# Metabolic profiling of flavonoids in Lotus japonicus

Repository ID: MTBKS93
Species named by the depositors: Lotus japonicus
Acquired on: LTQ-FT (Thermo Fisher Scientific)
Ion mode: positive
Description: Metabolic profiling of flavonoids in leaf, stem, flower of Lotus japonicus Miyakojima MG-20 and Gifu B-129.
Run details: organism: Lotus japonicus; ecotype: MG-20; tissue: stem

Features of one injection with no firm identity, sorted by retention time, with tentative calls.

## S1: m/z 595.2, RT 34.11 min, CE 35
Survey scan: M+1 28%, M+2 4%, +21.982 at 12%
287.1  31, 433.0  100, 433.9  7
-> Ion formula C27H31O15+; adduct and structure open. This scan alone may not settle the call.

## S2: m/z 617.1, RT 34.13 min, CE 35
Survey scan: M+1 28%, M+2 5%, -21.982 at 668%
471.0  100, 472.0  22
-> Ion formula C27H30NaO15+; adduct and structure open. This ion alone may not settle the call.

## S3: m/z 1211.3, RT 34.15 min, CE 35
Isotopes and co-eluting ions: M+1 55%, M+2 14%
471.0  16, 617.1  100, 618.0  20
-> Ion formula C54H60NaO30+; adduct and structure open. This ion alone may not settle the call.

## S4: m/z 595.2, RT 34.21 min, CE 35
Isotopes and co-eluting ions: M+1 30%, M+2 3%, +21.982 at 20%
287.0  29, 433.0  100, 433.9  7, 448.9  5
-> Ion formula C27H31O15+; adduct and structure open. This scan alone may not settle the call.

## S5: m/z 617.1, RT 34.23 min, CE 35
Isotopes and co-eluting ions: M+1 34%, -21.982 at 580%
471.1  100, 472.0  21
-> Ion formula C27H30NaO15+; adduct and structure open. This ion alone may not settle the call.

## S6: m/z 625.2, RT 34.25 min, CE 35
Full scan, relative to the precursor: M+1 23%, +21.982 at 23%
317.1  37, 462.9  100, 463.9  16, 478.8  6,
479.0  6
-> Ion formula probably C28H33O16+. The call may need more than this one scan.

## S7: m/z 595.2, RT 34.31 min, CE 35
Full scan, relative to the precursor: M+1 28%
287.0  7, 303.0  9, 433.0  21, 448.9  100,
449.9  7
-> Ion formula C27H31O15+; adduct and structure open. This scan alone may not settle the call.

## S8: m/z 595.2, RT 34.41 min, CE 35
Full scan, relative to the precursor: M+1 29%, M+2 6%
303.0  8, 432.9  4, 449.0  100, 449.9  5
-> Ion formula C27H31O15+; adduct and structure open. This scan alone may not settle the call.

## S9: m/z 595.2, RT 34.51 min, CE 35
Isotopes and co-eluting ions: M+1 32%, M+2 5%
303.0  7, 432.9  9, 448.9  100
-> Ion formula C27H31O15+; adduct and structure open. This scan alone may not settle the call.

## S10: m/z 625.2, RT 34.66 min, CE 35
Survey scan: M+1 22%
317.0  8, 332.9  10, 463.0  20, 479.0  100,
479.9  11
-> Ion formula probably C28H33O16+. The call may need more than this one scan.

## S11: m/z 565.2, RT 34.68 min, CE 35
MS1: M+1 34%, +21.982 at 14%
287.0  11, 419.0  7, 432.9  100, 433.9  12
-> Ion formula C26H29O14+; adduct and structure open. This scan alone may not settle the call.

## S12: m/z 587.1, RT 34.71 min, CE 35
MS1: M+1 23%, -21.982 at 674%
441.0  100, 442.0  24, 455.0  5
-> Ion formula probably C26H28NaO14+. This ion alone may not settle the call.

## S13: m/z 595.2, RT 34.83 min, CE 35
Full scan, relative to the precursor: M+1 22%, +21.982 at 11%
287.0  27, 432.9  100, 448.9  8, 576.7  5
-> Ion formula probably C27H31O15+. The call may need more than this one scan.

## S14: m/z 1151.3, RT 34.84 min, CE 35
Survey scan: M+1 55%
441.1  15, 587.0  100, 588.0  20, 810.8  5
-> Ion formula probably C52H56NaO28+. This ion alone may not settle the call.

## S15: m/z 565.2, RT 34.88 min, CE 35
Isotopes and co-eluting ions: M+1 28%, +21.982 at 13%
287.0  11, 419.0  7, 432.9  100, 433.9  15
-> Ion formula probably C26H29O14+. This scan alone may not settle the call.
